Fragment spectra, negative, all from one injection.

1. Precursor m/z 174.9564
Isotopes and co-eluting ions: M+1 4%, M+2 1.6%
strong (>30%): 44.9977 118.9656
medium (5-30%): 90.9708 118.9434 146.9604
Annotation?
Likely inorganic or metal-containing ion. Elutes at 5.4 min. CE 35.

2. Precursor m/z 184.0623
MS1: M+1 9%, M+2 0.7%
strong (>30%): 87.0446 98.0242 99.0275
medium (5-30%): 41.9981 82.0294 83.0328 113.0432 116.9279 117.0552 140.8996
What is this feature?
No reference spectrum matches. No confident formula. Elutes at 5.4 min. CE 35.

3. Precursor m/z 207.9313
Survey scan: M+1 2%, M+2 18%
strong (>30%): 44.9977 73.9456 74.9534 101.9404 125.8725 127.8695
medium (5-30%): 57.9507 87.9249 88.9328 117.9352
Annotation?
Likely inorganic or metal-containing ion. Elutes at 5.4 min. CE 35.

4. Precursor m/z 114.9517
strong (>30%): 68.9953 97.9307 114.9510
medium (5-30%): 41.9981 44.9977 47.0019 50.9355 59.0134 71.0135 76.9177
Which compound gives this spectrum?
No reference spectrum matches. No confident formula. Precursor loses CH2O2 + H2O to 50.9355. Elutes at 5.4 min. CE 35.

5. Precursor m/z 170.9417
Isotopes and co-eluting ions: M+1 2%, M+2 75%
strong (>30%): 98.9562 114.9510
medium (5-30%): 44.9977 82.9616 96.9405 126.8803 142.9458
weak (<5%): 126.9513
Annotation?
Likely inorganic or metal-containing ion. Elutes at 5.4 min. CE 35.

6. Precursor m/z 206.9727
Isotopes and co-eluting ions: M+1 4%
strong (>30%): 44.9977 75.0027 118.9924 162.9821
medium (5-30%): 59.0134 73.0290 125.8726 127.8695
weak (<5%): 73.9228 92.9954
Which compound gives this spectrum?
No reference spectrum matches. No confident formula. Precursor loses CO2 to 162.9821. Elutes at 5.4 min. CE 35.

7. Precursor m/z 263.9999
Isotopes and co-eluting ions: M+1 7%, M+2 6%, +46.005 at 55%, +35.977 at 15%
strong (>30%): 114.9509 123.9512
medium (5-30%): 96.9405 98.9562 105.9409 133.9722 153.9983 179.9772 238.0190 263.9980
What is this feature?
Likely inorganic or metal-containing ion. Elutes at 5.4 min. CE 35.

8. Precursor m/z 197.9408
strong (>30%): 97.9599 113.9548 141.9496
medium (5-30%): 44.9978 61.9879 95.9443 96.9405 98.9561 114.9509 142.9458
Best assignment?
Likely inorganic or metal-containing ion. Elutes at 5.4 min. CE 35.

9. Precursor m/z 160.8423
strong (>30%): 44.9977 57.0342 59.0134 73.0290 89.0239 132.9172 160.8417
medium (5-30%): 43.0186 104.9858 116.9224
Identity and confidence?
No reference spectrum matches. No confident formula. Elutes at 5.4 min. CE 35.

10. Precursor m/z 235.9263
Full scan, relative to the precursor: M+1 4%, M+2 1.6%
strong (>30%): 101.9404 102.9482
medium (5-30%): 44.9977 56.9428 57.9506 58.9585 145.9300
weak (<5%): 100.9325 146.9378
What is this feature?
Likely inorganic or metal-containing ion. Elutes at 5.4 min. CE 35.

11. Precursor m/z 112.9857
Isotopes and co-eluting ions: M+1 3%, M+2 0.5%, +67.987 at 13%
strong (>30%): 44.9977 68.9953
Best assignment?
Likely Trifluoroacetic acid, O=C(O)C(F)(F)F (C2HF3O2, [M-H]-). Elutes at 5.4 min. CE 35.
Candidates for C2HF3O2 [M-H]-, with the chance of each: Trifluoroacetic acid, O=C(O)C(F)(F)F, p=81%; something else, p=19%
Peaks: 68.9953 CF3- loss of CO2

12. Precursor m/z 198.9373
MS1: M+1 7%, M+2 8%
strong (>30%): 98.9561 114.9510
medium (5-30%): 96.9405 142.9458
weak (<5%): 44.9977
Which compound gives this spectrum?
Likely inorganic or metal-containing ion. Elutes at 5.4 min. CE 35.

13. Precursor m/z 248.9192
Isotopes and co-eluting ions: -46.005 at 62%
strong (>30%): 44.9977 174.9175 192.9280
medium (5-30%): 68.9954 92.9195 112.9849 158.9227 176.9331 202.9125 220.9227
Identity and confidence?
Likely inorganic or metal-containing ion. Elutes at 5.4 min. CE 35.

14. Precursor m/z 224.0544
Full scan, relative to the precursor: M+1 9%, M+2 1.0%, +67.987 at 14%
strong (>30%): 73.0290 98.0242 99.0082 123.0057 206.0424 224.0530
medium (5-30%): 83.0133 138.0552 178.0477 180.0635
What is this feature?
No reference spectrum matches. No confident formula. Precursor loses H2O to 206.0424, CO2 to 180.0635, CH2O2 to 178.0477. Elutes at 5.4 min. CE 35.

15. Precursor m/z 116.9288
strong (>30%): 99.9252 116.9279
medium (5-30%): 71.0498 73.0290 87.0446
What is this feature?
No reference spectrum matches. No confident formula. Elutes at 5.4 min. CE 35.

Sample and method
Sample origin: Homo sapiens
MS platform: Thermo Orbitrap Fusion Lumos Tribrid
Study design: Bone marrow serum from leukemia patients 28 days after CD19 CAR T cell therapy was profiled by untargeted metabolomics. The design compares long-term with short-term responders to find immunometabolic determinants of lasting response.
Treatment: CD19 CAR T cell therapy
Material: bone marrow serum
Method: reversed-phase negative
Clinical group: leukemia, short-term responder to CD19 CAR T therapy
Time: day 28 after CAR T infusion
Data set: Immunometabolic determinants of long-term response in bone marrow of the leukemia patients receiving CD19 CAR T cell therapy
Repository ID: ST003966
